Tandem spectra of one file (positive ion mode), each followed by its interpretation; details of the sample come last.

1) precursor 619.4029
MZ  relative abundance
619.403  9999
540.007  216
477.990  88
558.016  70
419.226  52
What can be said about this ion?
Best ion formula, uncertain: C30H60NaO11+. A better scan would help confirm this. Eluted at 7.0 min.

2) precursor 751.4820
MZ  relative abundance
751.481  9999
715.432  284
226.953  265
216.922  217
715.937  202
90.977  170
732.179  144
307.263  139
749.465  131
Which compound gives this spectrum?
Best ion formula, uncertain: C36H72NaO14+. A better scan would help confirm this. Eluted at 7.0 min.

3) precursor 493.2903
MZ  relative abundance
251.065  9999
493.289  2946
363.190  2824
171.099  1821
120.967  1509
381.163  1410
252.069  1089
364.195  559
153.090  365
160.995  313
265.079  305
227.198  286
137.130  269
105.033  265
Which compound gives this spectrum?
Likely formula C22H47O8P ([M+Na]+, ion C22H47NaO8P+). Eluted at 7.0 min.
Assigned peaks: 171.099: C7H16NaO3+; 251.065: C7H17NaO6P+; 363.190: C15H33NaO6P+; 493.289: C22H47NaO8P+ precursor

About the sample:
Source given for the study: Marine Sediment
Instrument: impact
Sample metadata: material: marine reef sediment; method: C18 RP-UHPLC, positive mode, Bruker maXis Impact; extract: 50% methanol
Title: SEED Sediment Samples Dec 2018
Tags: Marine Sediment, Reef, Soil
